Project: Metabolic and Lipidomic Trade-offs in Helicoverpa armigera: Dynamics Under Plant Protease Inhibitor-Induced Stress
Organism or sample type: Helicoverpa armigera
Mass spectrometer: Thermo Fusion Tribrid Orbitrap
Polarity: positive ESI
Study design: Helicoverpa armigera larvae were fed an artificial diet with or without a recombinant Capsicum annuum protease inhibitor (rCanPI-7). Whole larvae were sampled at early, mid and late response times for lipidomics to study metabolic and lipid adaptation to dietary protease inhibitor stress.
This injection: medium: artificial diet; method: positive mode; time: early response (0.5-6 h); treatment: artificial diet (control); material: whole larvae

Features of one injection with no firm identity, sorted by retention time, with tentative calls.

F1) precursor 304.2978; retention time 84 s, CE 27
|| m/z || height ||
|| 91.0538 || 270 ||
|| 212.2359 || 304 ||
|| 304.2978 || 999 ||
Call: Ion formula probably C21H38N+.
Annotated peaks: 91.0538 C7H7+ | 212.2359 C14H30N+ (C7H8 lost) | 304.2978 C21H38N+ (precursor)

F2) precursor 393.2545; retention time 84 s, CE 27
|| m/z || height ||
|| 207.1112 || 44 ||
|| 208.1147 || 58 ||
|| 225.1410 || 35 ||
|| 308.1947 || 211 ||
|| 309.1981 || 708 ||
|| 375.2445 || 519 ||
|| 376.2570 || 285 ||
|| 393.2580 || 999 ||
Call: Ion formula probably C21H34N3O4+. What was isolated is the M+1 isotope of that ion.

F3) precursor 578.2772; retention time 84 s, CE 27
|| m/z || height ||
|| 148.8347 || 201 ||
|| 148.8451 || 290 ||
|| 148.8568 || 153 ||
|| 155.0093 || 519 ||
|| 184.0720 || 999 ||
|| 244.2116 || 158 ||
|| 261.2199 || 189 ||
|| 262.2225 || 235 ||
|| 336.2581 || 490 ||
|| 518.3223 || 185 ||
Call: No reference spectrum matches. No confident formula.

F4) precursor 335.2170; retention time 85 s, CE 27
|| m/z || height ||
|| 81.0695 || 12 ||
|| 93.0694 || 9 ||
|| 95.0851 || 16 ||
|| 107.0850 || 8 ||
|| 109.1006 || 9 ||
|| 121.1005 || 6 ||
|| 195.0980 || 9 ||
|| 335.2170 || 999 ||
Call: Ion formula probably C18H32NaO4+.
Annotated peaks: 81.0695 C6H9+ | 93.0694 C7H9+ | 95.0851 C7H11+ | 107.0850 C8H11+ | 109.1006 C8H13+ | 121.1005 C9H13+ | 195.0980 C9H16NaO3+ | 335.2170 C18H32NaO4+ (precursor)

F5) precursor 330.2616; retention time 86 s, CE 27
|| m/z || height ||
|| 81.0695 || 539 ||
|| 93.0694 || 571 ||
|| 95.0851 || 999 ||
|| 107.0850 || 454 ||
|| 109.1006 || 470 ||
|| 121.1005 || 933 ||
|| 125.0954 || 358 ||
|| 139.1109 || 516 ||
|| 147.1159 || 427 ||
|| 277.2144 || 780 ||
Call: Ion formula probably C18H36NO4+. This ion alone may not settle the call.
Annotated peaks: 81.0695 C6H9+ | 93.0694 C7H9+ | 95.0851 C7H11+ | 107.0850 C8H11+ | 109.1006 C8H13+ | 121.1005 C9H13+ | 125.0954 C8H13O+ | 139.1109 C9H15O+ | 147.1159 C11H15+ | 277.2144 C18H29O2+ (2 H2O + NH3 lost)

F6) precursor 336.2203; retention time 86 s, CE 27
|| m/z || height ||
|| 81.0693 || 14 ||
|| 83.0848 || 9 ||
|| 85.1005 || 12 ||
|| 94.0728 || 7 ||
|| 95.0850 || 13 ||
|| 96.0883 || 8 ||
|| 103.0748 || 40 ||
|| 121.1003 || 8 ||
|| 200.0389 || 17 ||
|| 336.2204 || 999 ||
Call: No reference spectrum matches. No confident formula. Fragments with one fitting formula: 121.1003 C9H13+, 95.0850 C7H11+, 85.1005 C6H13+, 83.0848 C6H11+, 81.0693 C6H9+.

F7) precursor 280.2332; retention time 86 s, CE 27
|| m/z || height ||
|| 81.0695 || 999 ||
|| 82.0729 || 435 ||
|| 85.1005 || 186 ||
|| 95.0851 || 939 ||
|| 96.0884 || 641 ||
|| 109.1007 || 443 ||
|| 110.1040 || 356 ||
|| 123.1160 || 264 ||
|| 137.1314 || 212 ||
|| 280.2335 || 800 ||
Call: Ion formula C18H31O2+; adduct and structure open. What was isolated is the M+1 isotope of that ion.

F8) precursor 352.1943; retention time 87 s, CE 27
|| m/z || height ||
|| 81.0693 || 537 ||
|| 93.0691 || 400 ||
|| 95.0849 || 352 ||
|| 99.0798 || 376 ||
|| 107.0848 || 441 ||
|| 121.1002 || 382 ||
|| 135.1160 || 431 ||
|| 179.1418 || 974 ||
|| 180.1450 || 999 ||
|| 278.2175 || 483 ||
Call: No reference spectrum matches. No confident formula. Fragments with one fitting formula: 135.1160 C10H15+, 107.0848 C8H11+, 95.0849 C7H11+, 81.0693 C6H9+.

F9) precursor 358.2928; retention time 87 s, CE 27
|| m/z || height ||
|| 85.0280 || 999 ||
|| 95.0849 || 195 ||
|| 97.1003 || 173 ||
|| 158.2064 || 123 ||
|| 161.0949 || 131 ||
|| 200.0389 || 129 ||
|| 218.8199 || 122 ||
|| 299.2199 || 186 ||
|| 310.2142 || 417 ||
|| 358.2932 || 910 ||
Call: Ion formula probably C20H40NO4+. This scan alone may not settle the call.
Annotated peaks: 85.0280 C4H5O2+ | 95.0849 C7H11+ | 97.1003 C7H13+ | 161.0949 C11H13O+ | 299.2199 C17H31O4+ (C3H9N lost) | 358.2932 C20H40NO4+ (precursor)

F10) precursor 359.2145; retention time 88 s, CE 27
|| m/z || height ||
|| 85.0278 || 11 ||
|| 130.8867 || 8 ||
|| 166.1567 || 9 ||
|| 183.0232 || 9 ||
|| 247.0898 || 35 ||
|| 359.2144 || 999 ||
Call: Ion formula probably C22H32O2P+.

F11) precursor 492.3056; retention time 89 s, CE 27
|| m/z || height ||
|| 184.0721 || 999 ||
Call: Likely the lipid LPC 16:2 (C24H46NO7P, [M+H]+). This ion alone may not settle the call.
Annotated peaks: 184.0721 C5H15NO4P+

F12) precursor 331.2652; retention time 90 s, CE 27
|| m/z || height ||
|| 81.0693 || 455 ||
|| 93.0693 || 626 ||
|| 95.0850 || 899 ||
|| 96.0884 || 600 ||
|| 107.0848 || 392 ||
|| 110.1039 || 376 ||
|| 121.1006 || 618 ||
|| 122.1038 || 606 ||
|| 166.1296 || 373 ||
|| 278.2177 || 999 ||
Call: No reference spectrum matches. No confident formula. Fragments with one fitting formula: 121.1006 C9H13+, 107.0848 C8H11+, 95.0850 C7H11+, 93.0693 C7H9+, 81.0693 C6H9+.

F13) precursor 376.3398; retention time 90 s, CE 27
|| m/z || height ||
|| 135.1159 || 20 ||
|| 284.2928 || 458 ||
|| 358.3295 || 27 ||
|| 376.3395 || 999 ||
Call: Ion formula probably C21H46NO4+.
Annotated peaks: 135.1159 C10H15+ | 284.2928 C18H38NO+ (C3H8O3 lost) | 358.3295 C21H44NO3+ (H2O lost) | 376.3395 C21H46NO4+ (precursor)
Possible structures for C21H45NO4 [M+H]+ (probability): 5-(hexadecylamino)pentane-1,2,3,4-tetrol, CCCCCCCCCCCCCCCCNCC(O)C(O)C(O)CO: 0.29 | something else: 0.71

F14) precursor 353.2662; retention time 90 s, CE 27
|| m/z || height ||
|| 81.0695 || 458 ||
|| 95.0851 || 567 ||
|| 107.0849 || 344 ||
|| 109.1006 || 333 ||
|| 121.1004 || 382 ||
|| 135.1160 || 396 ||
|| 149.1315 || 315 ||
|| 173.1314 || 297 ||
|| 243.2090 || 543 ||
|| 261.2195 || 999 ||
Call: A weak lead: MG 18:3, C21H36O4, [M+H]+.
Annotated peaks: 81.0695 C6H9+ | 95.0851 C7H11+ | 107.0849 C8H11+ | 109.1006 C8H13+ | 121.1004 C9H13+ | 135.1160 C10H15+ | 149.1315 C11H17+ | 173.1314 C13H17+ | 243.2090 C18H27+ | 261.2195 C18H29O+ (C3H8O3 lost)

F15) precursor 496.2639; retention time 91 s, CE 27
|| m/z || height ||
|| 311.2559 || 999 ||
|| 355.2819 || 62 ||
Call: Ion formula C22H43NO9P+; adduct and structure open. This scan alone may not settle the call.
Annotated peaks: 311.2559 C19H35O3+ | 355.2819 C21H39O4+

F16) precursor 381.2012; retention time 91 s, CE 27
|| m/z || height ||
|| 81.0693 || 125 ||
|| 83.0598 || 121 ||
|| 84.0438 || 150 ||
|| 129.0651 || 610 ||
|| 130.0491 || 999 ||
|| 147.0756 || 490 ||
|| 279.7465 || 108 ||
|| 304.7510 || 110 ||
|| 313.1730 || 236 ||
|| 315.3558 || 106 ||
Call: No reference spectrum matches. Tentative formulas, best first: C19H29N2O6+ (77% of fragment height). Fragments with one fitting formula: 130.0491 C5H8NO3+, 84.0438 C4H6NO+, 83.0598 C4H7N2+, 81.0693 C6H9+.

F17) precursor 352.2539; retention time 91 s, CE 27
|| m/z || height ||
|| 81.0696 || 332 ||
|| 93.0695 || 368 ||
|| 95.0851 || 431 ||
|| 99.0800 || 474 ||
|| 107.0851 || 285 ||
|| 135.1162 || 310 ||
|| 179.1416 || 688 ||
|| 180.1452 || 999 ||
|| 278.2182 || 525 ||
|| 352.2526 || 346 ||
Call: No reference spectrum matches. No confident formula. Fragments with one fitting formula: 135.1162 C10H15+, 107.0851 C8H11+, 95.0851 C7H11+, 93.0695 C7H9+, 81.0696 C6H9+.

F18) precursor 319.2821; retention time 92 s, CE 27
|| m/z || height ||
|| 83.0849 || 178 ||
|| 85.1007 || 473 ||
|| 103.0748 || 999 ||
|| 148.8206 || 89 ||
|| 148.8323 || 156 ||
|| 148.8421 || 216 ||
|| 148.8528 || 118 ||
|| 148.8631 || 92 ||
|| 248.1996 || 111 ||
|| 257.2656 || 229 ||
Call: Ion formula probably C18H39O4+. The call may need more than this one scan.
Annotated peaks: 83.0849 C6H11+ | 85.1007 C6H13+ | 103.0748 C5H11O2+
Possible structures for C18H38O4 [M+H]+ (probability): Triethylene Glycol Monododecyl Ether, CCCCCCCCCCCCOCCOCCOCCO: 0.27 | something else: 0.73

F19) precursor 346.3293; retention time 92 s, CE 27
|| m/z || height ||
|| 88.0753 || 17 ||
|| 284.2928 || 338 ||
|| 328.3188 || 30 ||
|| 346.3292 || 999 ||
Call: [M+H]+ of C20H43NO3; a weak lead is 2-[2-(2-hydroxyethoxy)ethyl-tetradecylamino]ethanol, CCCCCCCCCCCCCCN(CCO)CCOCCO or something close to it. Class: Organonitrogen compounds.
Annotated peaks: 88.0753 C4H10NO+ | 284.2928 C18H38NO+ (C2H6O2 lost) | 328.3188 C20H42NO2+ (H2O lost) | 346.3292 C20H44NO3+ (precursor)
Possible structures for C20H43NO3 [M+H]+ (probability): 2-[2-(2-hydroxyethoxy)ethyl-tetradecylamino]ethanol, CCCCCCCCCCCCCCN(CCO)CCOCCO: 0.65 | something else: 0.35

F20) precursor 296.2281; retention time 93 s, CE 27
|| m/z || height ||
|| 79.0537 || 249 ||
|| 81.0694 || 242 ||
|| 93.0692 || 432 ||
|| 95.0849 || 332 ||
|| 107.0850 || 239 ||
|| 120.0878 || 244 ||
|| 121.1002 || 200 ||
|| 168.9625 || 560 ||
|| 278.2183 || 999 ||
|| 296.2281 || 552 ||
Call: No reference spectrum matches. No confident formula. Fragments with one fitting formula: 95.0849 C7H11+, 93.0692 C7H9+, 81.0694 C6H9+, 79.0537 C6H7+.

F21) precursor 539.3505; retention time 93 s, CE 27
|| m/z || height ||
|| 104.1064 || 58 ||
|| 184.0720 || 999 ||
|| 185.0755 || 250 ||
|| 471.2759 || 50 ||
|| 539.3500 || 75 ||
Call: Ion formula probably C26H53NO8P+. What was isolated is the M+1 isotope of that ion.

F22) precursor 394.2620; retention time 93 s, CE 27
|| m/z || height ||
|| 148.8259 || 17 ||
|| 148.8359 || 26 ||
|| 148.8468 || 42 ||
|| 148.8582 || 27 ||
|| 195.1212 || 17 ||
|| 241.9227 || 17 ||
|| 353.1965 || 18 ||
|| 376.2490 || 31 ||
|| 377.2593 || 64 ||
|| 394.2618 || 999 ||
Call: Ion formula probably C21H34N3O4+. What was isolated is the M+2 isotope of that ion.

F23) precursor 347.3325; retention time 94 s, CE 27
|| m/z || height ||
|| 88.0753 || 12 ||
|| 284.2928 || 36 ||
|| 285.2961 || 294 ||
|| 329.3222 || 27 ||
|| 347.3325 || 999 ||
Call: Ion formula probably C20H44NO3+. What was isolated is the M+1 isotope of that ion.

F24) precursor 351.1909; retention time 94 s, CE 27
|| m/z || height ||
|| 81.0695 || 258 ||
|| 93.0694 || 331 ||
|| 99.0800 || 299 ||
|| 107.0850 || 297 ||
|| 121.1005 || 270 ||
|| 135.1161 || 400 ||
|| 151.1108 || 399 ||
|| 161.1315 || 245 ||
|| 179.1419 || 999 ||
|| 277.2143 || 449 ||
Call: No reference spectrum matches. No confident formula. Fragments with one fitting formula: 161.1315 C12H17+, 135.1161 C10H15+, 121.1005 C9H13+, 107.0850 C8H11+, 93.0694 C7H9+, 81.0695 C6H9+. The spectrum may be mixed.

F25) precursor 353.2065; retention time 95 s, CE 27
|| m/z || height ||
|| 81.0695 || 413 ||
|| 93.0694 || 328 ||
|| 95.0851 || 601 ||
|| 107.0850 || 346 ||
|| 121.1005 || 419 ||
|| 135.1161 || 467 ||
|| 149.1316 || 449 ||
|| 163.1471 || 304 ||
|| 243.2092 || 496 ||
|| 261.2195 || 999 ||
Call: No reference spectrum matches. No confident formula. Fragments with one fitting formula: 163.1471 C12H19+, 149.1316 C11H17+, 135.1161 C10H15+, 121.1005 C9H13+, 107.0850 C8H11+, 95.0851 C7H11+, 93.0694 C7H9+, 81.0695 C6H9+. The spectrum may be mixed.

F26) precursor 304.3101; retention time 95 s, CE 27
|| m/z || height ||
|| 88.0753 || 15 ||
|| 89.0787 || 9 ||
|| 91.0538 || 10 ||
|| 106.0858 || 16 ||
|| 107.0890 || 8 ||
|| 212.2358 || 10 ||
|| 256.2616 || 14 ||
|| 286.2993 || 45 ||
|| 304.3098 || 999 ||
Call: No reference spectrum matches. No confident formula. Precursor loses H2O to 286.2993. Fragments with one fitting formula: 91.0538 C7H7+, 88.0753 C4H10NO+.

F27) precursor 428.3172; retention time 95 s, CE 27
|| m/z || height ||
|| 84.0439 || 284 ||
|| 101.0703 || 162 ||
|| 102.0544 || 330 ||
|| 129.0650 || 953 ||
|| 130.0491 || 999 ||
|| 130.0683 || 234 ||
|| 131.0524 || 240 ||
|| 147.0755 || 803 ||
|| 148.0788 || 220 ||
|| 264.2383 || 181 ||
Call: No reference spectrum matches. No confident formula. Fragments with one fitting formula: 130.0491 C5H8NO3+, 102.0544 C4H8NO2+, 101.0703 C4H9N2O+, 84.0439 C4H6NO+.

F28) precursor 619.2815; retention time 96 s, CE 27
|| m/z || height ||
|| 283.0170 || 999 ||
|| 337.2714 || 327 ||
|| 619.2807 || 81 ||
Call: Likely the lipid LPI 18:2 (C27H49O12P, [M+Na]+).
Annotated peaks: 283.0170 C6H13NaO9P+ | 619.2807 C27H49NaO12P+ (precursor)

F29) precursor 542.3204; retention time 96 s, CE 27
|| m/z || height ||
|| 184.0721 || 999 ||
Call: Likely formula C28H48NO7P ([M+H]+, ion C28H49NO7P+). Class: Glycerophospholipids. This scan alone may not settle the call.
Annotated peaks: 184.0721 C5H15NO4P+

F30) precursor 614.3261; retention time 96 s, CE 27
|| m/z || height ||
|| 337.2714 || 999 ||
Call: Likely the lipid LPI 18:2 (C27H49O12P, [M+NH4]+). This ion alone may not settle the call.
Annotated peaks: 337.2714 C21H37O3+

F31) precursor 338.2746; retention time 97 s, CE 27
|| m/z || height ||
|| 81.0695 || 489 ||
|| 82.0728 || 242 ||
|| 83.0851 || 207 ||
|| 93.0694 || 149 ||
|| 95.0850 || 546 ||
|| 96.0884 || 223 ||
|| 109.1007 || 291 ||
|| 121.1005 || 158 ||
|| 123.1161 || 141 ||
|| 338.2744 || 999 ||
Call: A weak lead: MG 18:2, C21H38O4, [M+H-H2O]+. What was isolated is the M+1 isotope of that ion.

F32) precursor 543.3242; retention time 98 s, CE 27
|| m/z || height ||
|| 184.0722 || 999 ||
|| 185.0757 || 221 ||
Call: A weak lead: LPC 20:5 or its isomer PC O-20:5, C28H48NO7P, [M+H]+. What was isolated is the M+1 isotope of that ion.

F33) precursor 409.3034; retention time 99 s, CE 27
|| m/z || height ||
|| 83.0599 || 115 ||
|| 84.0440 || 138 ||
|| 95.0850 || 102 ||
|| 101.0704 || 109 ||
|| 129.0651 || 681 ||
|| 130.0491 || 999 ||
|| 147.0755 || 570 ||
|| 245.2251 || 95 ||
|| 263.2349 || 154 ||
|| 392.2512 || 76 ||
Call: Likely formula C23H40N2O4 ([M+H]+, ion C23H41N2O4+). Class: Carboxylic acids and derivatives. The spectrum may be mixed.
Annotated peaks: 83.0599 C4H7N2+ | 84.0440 C4H6NO+ | 95.0850 C7H11+ | 101.0704 C4H9N2O+ | 129.0651 C5H9N2O2+ | 130.0491 C5H8NO3+ | 147.0755 C5H11N2O3+ | 245.2251 C18H29+ | 263.2349 C18H31O+

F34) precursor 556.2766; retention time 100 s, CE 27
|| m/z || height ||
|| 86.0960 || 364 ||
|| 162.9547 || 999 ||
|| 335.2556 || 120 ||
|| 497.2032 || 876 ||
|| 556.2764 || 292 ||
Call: Likely the lipid LPC 18:3 (C26H48NO7P, [M+K]+). This ion alone may not settle the call.
Annotated peaks: 86.0960 C5H12N+ | 162.9547 C2H5KO4P+ | 335.2556 C21H35O3+ | 497.2032 C23H39KO7P+ (C3H9N lost) | 556.2764 C26H48KNO7P+ (precursor)
